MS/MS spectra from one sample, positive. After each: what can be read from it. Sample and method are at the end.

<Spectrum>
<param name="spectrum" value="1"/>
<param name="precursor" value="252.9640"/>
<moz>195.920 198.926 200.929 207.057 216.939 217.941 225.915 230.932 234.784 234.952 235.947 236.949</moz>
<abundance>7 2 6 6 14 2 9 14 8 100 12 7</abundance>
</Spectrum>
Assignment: Reads as inorganic or metal-containing ion. Estimated probability 0.80. RT = 3.7 min

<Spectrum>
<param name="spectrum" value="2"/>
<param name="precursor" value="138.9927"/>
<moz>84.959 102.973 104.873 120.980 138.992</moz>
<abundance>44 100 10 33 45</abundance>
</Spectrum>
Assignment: Reads as calcium adduct ion (CaCH7O5+). Estimated probability 0.79. RT = 3.8 min

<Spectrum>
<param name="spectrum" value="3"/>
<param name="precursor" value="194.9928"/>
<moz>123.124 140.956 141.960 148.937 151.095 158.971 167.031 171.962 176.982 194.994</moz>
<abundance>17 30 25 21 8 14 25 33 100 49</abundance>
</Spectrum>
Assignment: Reads as inorganic or metal-containing ion. A better scan would help confirm this. Estimated probability 0.78. RT = 3.8 min

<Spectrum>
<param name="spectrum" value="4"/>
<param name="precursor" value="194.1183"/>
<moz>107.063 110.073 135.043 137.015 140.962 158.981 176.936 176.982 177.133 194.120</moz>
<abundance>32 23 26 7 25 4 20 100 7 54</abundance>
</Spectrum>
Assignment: Ion formula probably C11H16NO2+. A better scan would help confirm this. Much of the strong signal is not assigned to this ion. RT = 3.8 min

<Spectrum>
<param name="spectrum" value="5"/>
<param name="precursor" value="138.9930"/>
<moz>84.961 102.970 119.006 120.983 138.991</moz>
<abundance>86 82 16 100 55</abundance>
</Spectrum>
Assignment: Reads as calcium adduct ion (CaCH7O5+). Estimated probability 0.79. RT = 3.8 min

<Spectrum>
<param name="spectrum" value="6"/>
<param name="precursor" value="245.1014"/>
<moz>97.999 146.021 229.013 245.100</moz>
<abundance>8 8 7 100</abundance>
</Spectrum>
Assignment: Ion formula probably C10H14N4NaO2+. Estimated probability 0.60. RT = 3.8 min.
Peak formulas, by exact mass: 245.100 C10H14N4NaO2+ (precursor); 146.021 C6H5NNaO2+
Candidates for C10H14N4O2 [M+Na]+, with the chance of each: Morinamide, O=C(NCN1CCOCC1)c1cnccn1 (0.14); none of these (0.86)

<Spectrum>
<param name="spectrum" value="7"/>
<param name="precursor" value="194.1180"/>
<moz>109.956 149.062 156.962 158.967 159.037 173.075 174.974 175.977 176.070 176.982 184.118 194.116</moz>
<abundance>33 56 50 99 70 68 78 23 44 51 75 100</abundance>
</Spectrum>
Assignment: Ion formula probably C11H16NO2+. A better scan would help confirm this. Much of the strong signal is not assigned to this ion. RT = 4.0 min

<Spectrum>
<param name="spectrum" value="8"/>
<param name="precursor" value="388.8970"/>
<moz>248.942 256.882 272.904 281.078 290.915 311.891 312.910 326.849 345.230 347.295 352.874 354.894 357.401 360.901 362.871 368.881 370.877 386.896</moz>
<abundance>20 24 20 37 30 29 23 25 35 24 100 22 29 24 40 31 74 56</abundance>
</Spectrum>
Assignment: Neutral losses: CO to 360.901, 2 H2O to 352.874. RT = 4.0 min

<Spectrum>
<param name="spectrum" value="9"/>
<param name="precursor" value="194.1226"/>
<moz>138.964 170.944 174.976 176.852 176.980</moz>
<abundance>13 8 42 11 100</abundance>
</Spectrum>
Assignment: Reads as inorganic or metal-containing ion. A better scan would help confirm this. Estimated probability 0.70. RT = 4.0 min

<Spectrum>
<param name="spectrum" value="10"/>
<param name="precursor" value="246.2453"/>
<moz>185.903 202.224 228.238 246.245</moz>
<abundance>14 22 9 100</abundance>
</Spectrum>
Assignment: Ion formula probably C14H32NO2+. A better scan would help confirm this. RT = 4.0 min

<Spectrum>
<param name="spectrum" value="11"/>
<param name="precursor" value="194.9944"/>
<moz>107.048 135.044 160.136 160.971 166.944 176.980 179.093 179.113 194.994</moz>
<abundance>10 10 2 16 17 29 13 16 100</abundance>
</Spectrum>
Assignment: Reads as inorganic or metal-containing ion. A better scan would help confirm this. Estimated probability 0.73. RT = 4.1 min

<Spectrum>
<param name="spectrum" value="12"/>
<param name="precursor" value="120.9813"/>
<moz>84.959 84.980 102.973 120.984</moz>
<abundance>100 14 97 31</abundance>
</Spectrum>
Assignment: Reads as calcium adduct ion (CaCH5O4+). A better scan would help confirm this. Estimated probability 0.79. RT = 4.2 min

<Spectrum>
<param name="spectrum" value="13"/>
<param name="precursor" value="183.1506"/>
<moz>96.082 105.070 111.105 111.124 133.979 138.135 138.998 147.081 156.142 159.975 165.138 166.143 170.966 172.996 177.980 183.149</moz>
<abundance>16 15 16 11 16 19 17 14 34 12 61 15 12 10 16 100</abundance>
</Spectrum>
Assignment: Ion formula probably C10H19N2O+. A better scan would help confirm this. RT = 4.3 min

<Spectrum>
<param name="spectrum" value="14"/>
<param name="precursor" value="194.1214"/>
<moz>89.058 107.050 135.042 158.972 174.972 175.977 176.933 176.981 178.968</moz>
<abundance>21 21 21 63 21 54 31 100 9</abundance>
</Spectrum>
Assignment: Reads as inorganic or metal-containing ion. A better scan would help confirm this. Estimated probability 0.60. RT = 4.3 min

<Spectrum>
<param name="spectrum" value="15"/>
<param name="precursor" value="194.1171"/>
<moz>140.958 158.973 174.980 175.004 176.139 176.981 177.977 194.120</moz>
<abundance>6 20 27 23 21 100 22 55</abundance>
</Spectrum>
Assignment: Ion formula probably C11H16NO2+. A better scan would help confirm this. Much of the strong signal is not assigned to this ion. RT = 4.3 min

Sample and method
Instrument: maXis
Run details: run type: blank; method: C18 reverse phase, ESI positive, maXis
Dataset: Shiseido skin samples
